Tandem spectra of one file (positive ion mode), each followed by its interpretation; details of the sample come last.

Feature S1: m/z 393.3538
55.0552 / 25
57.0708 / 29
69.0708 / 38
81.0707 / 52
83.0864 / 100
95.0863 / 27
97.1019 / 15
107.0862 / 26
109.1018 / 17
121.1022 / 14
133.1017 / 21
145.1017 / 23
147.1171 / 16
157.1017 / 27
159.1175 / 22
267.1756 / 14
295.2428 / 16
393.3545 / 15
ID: Small ions: 157.1017 C12H13+, 109.1018 C8H13+, 107.0862 C8H11+, 97.1019 C7H13+, 95.0863 C7H11+, 83.0864 C6H11+, 81.0707 C6H9+, 69.0708 C5H9+, 57.0708 C4H9+, 55.0552 C4H7+. Retention time: 8.5 min.

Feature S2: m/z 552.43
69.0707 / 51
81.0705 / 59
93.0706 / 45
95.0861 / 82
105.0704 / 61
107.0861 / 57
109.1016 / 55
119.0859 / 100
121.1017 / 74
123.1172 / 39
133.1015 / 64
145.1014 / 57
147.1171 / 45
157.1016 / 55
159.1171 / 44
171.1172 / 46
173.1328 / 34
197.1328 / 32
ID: Small ions: 173.1328 C13H17+, 171.1172 C13H15+, 157.1016 C12H13+, 119.0859 C9H11+, 109.1016 C8H13+, 107.0861 C8H11+, 105.0704 C8H9+, 95.0861 C7H11+, 93.0706 C7H9+, 81.0705 C6H9+, 69.0707 C5H9+. Retention time: 8.5 min.

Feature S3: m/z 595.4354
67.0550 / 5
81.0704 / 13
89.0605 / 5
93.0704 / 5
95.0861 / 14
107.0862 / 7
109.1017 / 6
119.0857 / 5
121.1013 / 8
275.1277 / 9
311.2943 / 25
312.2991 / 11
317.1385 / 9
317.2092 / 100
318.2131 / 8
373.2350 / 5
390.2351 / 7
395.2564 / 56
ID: Small ions: 119.0857 C9H11+, 109.1017 C8H13+, 107.0862 C8H11+, 95.0861 C7H11+, 93.0704 C7H9+, 81.0704 C6H9+, 67.0550 C5H7+. Retention time: 8.5 min.

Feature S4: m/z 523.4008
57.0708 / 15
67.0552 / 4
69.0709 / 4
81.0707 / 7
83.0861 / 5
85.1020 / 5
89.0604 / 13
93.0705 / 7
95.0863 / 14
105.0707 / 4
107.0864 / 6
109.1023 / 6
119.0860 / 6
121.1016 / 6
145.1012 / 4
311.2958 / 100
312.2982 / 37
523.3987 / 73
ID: Small ions: 119.0860 C9H11+, 107.0864 C8H11+, 95.0863 C7H11+, 93.0705 C7H9+, 89.0604 C4H9O2+, 81.0707 C6H9+, 57.0708 C4H9+. Retention time: 8.5 min.

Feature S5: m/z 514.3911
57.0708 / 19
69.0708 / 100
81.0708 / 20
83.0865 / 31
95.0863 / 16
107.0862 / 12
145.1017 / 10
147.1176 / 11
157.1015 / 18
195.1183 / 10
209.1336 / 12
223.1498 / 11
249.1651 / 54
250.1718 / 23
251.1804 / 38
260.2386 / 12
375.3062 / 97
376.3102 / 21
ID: Small ions: 157.1015 C12H13+, 107.0862 C8H11+, 95.0863 C7H11+, 83.0865 C6H11+, 81.0708 C6H9+, 69.0708 C5H9+. Retention time: 8.5 min.

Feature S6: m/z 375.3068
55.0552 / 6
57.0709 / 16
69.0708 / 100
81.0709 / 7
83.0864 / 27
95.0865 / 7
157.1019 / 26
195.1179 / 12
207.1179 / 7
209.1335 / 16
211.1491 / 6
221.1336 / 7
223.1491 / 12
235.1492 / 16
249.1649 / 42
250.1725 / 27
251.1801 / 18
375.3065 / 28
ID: Small ions: 157.1019 C12H13+, 95.0865 C7H11+, 83.0864 C6H11+, 81.0709 C6H9+, 69.0708 C5H9+. Retention time: 8.5 min.

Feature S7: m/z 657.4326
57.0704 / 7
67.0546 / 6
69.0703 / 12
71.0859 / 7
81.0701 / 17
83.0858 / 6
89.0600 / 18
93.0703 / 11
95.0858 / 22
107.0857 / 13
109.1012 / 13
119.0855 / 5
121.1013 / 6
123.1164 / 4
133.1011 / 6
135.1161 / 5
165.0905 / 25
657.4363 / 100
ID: Small ions: 119.0855 C9H11+, 109.1012 C8H13+, 107.0857 C8H11+, 95.0858 C7H11+, 93.0703 C7H9+, 89.0600 C4H9O2+, 83.0858 C6H11+, 81.0701 C6H9+, 71.0859 C5H11+, 69.0703 C5H9+, 67.0546 C5H7+, 57.0704 C4H9+. Retention time: 8.5 min.

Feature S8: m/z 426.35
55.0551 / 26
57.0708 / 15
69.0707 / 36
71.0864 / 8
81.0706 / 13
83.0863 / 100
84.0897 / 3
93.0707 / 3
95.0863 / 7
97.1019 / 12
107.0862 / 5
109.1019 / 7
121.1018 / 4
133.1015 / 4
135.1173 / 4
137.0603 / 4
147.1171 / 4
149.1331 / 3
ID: Small ions: 109.1019 C8H13+, 107.0862 C8H11+, 97.1019 C7H13+, 95.0863 C7H11+, 83.0863 C6H11+, 81.0706 C6H9+, 71.0864 C5H11+, 69.0707 C5H9+, 57.0708 C4H9+, 55.0551 C4H7+. Retention time: 8.6 min.

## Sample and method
Organism or sample type: Euphorbiaceae
MS platform: Q-Exactive Plus
Study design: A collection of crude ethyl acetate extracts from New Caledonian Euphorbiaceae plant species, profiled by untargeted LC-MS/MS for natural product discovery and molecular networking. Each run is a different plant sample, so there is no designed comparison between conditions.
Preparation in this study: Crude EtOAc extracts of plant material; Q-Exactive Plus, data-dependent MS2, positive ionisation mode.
Material: plant crude extract
Method: Q-Exactive Plus, ddMS2, positive mode
Setting: New Caledonia
Extract: ethyl acetate
Data set: New Caledonian Euphorbiaceae part1
Tags: euphorbiaceae, new-caledonia
